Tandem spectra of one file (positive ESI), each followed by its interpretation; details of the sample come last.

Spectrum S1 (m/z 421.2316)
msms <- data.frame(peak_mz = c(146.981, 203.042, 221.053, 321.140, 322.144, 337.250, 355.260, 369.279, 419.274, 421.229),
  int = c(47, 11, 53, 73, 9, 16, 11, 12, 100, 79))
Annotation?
Ion formula C18H39NaO7P+; adduct and structure open. Likely class: Organic phosphoric acids and derivatives. Estimated probability 0.99. RT 6.6 min.
Peak assignments: 421.229 precursor; 337.250 C17H38O4P+; 321.140 C12H27NaO6P+; 221.053 C6H15NaO5P+; 203.042 C6H13NaO4P+; 146.981 C2H5NaO4P+

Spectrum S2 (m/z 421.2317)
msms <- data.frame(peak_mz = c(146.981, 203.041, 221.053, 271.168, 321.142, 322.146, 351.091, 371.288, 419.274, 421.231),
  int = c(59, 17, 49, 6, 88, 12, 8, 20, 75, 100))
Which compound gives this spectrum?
Likely Tri(butoxyethyl)phosphate, CCCCOCCOP(=O)(OCCOCCCC)OCCOCCCC or a close isomer (C18H39O7P, [M+Na]+). Likely class: Organic phosphoric acids and derivatives. Estimated probability 0.83. RT 6.5 min.
Possible structures for C18H39O7P [M+Na]+ (probability): Tri(butoxyethyl)phosphate, CCCCOCCOP(=O)(OCCOCCCC)OCCOCCCC: 0.49; tris[2-(2-methylpropoxy)ethyl] phosphate, CC(C)COCCOP(=O)(OCCOCC(C)C)OCCOCC(C)C: 0.12; tris[2-[(2-methylpropan-2-yl)oxy]ethyl] phosphate, CC(C)(C)OCCOP(=O)(OCCOC(C)(C)C)OCCOC(C)(C)C: 0.07; none of these: 0.32
Peak assignments: 421.231 precursor; 321.142 C12H27NaO6P+; 221.053 C6H15NaO5P+; 146.981 C2H5NaO4P+

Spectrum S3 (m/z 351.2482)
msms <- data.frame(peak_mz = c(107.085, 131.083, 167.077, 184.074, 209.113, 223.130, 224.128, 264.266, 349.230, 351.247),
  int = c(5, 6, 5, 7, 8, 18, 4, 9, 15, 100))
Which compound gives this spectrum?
By mass alone: 107.085 C8H11+. RT 6.5 min.

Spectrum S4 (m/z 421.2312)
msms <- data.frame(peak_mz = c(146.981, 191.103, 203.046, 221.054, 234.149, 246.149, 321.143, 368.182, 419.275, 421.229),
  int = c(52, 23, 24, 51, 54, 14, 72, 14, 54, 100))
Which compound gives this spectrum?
Tentatively Tri(butoxyethyl)phosphate, CCCCOCCOP(=O)(OCCOCCCC)OCCOCCCC (C18H39O7P, [M+Na]+). Likely class: Organic phosphoric acids and derivatives. Estimated probability 0.58. RT 6.6 min.
Possible structures for C18H39O7P [M+Na]+ (probability): Tri(butoxyethyl)phosphate, CCCCOCCOP(=O)(OCCOCCCC)OCCOCCCC: 0.63; none of these: 0.37
Peak assignments: 421.229 precursor; 321.143 C12H27NaO6P+; 146.981 C2H5NaO4P+

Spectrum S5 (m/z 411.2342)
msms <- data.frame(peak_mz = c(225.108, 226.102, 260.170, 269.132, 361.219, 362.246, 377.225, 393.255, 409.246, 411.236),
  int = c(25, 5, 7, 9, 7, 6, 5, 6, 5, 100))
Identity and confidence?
Unassigned. RT 6.0 min.

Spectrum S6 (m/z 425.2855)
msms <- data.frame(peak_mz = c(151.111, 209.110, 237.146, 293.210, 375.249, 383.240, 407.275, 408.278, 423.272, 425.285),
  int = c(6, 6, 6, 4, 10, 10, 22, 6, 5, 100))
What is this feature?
Precursor loses H2O to 407.275, C3H6 to 383.240. RT 6.2 min.

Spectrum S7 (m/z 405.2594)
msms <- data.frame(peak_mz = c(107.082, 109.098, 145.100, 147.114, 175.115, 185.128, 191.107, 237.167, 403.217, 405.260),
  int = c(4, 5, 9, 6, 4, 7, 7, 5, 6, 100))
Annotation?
Tentative composition C22H38NaO5+. RT 5.9 min.

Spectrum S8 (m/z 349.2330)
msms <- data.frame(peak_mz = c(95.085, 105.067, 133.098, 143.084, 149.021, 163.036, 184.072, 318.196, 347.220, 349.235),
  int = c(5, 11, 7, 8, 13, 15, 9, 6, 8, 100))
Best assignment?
By mass alone: 95.085 C7H11+. RT 6.0 min.

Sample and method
Source given for the study: animalia
Instrument: maXis
Preparation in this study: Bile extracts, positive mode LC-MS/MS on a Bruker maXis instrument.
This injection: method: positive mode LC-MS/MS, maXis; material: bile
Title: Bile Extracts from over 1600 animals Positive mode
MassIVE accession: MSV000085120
